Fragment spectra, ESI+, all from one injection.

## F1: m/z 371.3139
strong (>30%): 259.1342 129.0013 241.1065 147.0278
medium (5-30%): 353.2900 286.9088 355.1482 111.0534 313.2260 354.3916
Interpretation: Ion formula probably C22H43O4+. Some main peaks are unassigned, so the spectrum may be mixed. RT = 1.9 min

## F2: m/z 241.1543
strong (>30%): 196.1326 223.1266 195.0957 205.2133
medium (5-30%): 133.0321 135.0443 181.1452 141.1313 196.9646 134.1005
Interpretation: Ion formula probably C12H21N2O3+. Some main peaks are unassigned, so the spectrum may be mixed. RT = 3.5 min

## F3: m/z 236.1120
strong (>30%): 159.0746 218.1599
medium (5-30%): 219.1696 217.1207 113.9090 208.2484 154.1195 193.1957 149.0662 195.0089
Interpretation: Ion formula probably C9H18NO6+. A better scan would help confirm this. Some main peaks are unassigned, so the spectrum may be mixed. RT = 5.1 min

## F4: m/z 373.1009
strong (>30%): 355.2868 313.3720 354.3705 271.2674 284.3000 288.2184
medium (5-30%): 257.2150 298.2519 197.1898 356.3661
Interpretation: Unknown. RT = 7.6 min

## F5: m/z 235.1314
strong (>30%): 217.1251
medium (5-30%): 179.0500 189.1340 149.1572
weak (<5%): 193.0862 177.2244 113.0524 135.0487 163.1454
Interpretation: The ion is C14H19O3+. A better scan would help confirm this. Some main peaks are unassigned, so the spectrum may be mixed. RT = 8.2 min

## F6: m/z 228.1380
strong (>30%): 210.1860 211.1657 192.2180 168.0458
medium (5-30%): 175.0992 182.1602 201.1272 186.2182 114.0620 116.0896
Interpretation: Mass differences fit HCN to 201.1272. RT = 10.5 min

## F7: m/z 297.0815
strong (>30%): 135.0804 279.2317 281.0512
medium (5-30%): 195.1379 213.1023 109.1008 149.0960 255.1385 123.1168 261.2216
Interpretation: Unknown. RT = 12.2 min

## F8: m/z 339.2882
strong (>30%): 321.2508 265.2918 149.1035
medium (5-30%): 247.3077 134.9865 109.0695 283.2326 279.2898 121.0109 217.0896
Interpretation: The ion is C21H39O3+. A better scan would help confirm this. Some main peaks are unassigned, so the spectrum may be mixed. RT = 13.3 min

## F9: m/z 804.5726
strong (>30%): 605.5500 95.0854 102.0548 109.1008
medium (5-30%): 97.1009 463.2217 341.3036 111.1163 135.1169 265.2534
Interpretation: Likely formula C43H82NO10P ([M+H]+, ion C43H83NO10P+). Likely class: Glycerophospholipids. RT = 13.6 min.
Peaks:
m/z 95.0854 C7H11+
m/z 97.1009 C7H13+
m/z 102.0548 C4H8NO2+
m/z 109.1008 C8H13+
m/z 111.1163 C8H15+
m/z 135.1169 C10H15+
m/z 265.2534 C18H33O+
m/z 341.3036 C21H41O3+
m/z 605.5500 C39H73O4+ (C4H10NO6P lost)
Structure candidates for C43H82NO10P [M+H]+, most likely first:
CCCCCCCCC=CCCCCCCCC(=O)OC(COC(=O)CCCCCCCCCCCCCCCCC)COP(=O)(O)OCCNCC(=O)O: 0.30
PT(18:0/18:1(9Z)), CCCCCCCCC=CCCCCCCCC(=O)OC(COC(=O)CCCCCCCCCCCCCCCCC)COP(=O)(O)OC(C)C(N)C(=O)O: 0.29
CCCCCCCCC=CCCCCCCCC(=O)OC(COC(=O)CCCCCCCCCCCCCCCCC)COP(=O)(O)OCC(NC)C(=O)O: 0.03
none of these: 0.38

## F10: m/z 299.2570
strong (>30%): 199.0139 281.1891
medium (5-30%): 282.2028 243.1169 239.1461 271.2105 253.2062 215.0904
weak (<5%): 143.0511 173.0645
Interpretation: Ion formula probably C18H35O3+. This ion alone may not settle the call. Some main peaks are unassigned, so the spectrum may be mixed. RT = 14.1 min

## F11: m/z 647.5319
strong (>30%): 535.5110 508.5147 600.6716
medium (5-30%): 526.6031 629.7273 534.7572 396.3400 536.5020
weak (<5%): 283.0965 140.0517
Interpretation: Likely inorganic or metal-containing ion. RT = 14.8 min

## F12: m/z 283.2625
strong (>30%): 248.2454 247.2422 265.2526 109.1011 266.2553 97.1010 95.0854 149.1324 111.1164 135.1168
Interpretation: The ion is C18H35O2+. RT = 16.8 min.
Peaks:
m/z 95.0854 C7H11+ (C11H24O2 lost)
m/z 97.1010 C7H13+ (C11H22O2 lost)
m/z 109.1011 C8H13+ (C10H22O2 lost)
m/z 111.1164 C8H15+ (C10H20O2 lost)
m/z 135.1168 C10H15+ (C8H20O2 lost)
m/z 149.1324 C11H17+ (C7H18O2 lost)
m/z 247.2422 C18H31+ (2 H2O lost)
m/z 265.2526 C18H33O+ (H2O lost)

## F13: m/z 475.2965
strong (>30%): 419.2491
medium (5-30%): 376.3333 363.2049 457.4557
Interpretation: Formula candidates: C28H44O4P+, score 0.16. RT = 18.2 min

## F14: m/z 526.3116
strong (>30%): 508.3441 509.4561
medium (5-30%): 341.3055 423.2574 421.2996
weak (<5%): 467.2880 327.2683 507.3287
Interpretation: Ion formula probably C24H49NO9P+. Some main peaks are unassigned, so the spectrum may be mixed. RT = 20.8 min

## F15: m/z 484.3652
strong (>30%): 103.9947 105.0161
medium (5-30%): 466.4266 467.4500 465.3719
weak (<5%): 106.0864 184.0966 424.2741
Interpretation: Ion formula probably C24H53NO6P+. The selected precursor is its M+2 isotope peak. RT = 21.0 min

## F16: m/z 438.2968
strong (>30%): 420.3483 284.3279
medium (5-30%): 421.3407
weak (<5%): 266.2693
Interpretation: The ion is C21H45NO6P+. A better scan would help confirm this. Some main peaks are unassigned, so the spectrum may be mixed. RT = 22.0 min

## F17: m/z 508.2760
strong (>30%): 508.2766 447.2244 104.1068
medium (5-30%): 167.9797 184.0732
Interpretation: Small ions: 104.1068 C5H14NO+. Commonly read as 104.1068 (choline), though other structures fit. Formula candidates: C27H39N3NaO5+, score 0.12. RT = 22.5 min

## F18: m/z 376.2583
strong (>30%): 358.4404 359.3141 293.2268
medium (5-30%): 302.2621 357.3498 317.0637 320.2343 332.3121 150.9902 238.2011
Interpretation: Ion formula probably C21H34N3O3+. A better scan would help confirm this. Some main peaks are unassigned, so the spectrum may be mixed. RT = 22.7 min

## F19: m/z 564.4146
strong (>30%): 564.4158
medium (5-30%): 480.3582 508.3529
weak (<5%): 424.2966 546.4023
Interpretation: Ion formula probably C35H54N3O3+. RT = 23.5 min.
Peaks:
m/z 424.2966 C26H38N3O2+ (C9H16O lost)
m/z 480.3582 C30H46N3O2+ (C5H8O lost)
m/z 508.3529 C31H46N3O3+ (C4H8 lost)
m/z 564.4158 precursor

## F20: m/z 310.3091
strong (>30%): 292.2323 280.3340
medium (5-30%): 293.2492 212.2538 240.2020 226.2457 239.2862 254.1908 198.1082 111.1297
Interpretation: Ion formula probably C20H40NO+. Some main peaks are unassigned, so the spectrum may be mixed. RT = 24.0 min

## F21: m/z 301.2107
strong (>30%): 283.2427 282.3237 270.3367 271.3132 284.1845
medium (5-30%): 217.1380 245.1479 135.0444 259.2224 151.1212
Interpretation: Mass differences fit NH3 to 284.1845, C4H8 to 245.1479. RT = 24.4 min

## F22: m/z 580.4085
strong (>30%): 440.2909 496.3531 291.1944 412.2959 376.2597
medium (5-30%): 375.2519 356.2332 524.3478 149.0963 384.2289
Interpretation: Ion formula probably C35H54N3O4+. RT = 25.3 min.
Peaks:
m/z 149.0963 C10H13O+
m/z 291.1944 C18H27O3+
m/z 356.2332 C21H30N3O2+
m/z 375.2519 C23H35O4+
m/z 376.2597 C21H34N3O3+
m/z 384.2289 C22H30N3O3+ (C13H24O lost)
m/z 412.2959 C25H38N3O2+ (C10H16O2 lost)
m/z 440.2909 C26H38N3O3+ (C9H16O lost)
m/z 496.3531 C30H46N3O3+ (C5H8O lost)
m/z 524.3478 C31H46N3O4+ (C4H8 lost)

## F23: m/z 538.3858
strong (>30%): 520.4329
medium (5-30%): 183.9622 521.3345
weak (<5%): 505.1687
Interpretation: The ion is C27H57NO7P+. A better scan would help confirm this. Some main peaks are unassigned, so the spectrum may be mixed. RT = 25.8 min

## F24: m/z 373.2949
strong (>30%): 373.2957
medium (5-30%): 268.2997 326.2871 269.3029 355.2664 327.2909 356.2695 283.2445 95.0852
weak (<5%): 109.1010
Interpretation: Likely formula C21H41NO2S ([M+H]+, ion C21H42NO2S+). Likely class: Carboxylic acids and derivatives. The selected precursor is its M+1 isotope peak. RT = 25.9 min

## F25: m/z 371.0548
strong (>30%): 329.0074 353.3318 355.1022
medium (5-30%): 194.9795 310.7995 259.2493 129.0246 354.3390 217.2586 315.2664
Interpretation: Likely metal adduct ion. A better scan would help confirm this. RT = 26.0 min

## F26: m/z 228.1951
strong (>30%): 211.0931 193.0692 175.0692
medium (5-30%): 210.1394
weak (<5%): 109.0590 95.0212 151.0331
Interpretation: The ion is C13H26NO2+. A better scan would help confirm this. Some main peaks are unassigned, so the spectrum may be mixed. RT = 26.2 min

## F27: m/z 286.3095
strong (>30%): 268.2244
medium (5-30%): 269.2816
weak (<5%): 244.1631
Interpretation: Ion formula probably C18H40NO+. Some main peaks are unassigned, so the spectrum may be mixed. RT = 28.3 min

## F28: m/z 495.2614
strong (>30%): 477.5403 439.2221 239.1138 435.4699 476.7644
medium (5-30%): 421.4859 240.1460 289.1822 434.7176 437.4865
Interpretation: Ion formula probably C28H41NaO4P+. This ion alone may not settle the call. Some main peaks are unassigned, so the spectrum may be mixed. RT = 28.8 min

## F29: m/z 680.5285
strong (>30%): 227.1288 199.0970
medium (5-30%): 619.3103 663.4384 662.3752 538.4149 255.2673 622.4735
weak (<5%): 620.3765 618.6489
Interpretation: Likely formula C36H70O10 ([M+NH4]+, ion C36H74NO10+). Likely class: Fatty Acyls. A better scan would help confirm this. RT = 32.8 min.
Peaks:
m/z 199.0970 C10H15O4+
m/z 227.1288 C12H19O4+
m/z 255.2673 C17H35O+
Structure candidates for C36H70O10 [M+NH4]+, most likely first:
CCCCCCCCCCCC(=O)OCCOCCOCCOCCOCCOCCOCCOC(=O)CCCCCCCCC: 0.45
CCCCCCCCCCCCCC(=O)OCCOCCOCCOCCOCCOCCOCCOC(=O)CCCCCCC (in silico): 0.06
none of these: 0.49

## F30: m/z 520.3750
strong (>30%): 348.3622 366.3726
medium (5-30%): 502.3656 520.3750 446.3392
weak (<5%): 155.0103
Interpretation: Probably LPC O-19:2, C27H54NO6P, as [M+H]+. RT = 32.9 min.
Peaks:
m/z 155.0103 C3H8O5P+
m/z 348.3622 C24H46N+ (C3H9O6P lost)
m/z 366.3726 C24H48NO+ (C3H7O5P lost)
m/z 446.3392 C24H49NO4P+ (C3H6O2 lost)
m/z 502.3656 C27H53NO5P+ (H2O lost)
m/z 520.3750 precursor

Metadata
Species: Homo sapiens
MS platform: LTQ Orbitrap Velos
Preparation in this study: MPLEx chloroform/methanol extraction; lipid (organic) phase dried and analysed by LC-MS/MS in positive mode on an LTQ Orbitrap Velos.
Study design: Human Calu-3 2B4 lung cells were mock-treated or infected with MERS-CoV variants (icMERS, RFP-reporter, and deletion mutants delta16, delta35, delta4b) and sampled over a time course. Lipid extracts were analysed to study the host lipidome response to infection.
This injection: method: lipidomics, positive mode; treatment: MERS-CoV delta4b mutant infection; time: 0 hours; material: Calu-3 2B4 cells
Title: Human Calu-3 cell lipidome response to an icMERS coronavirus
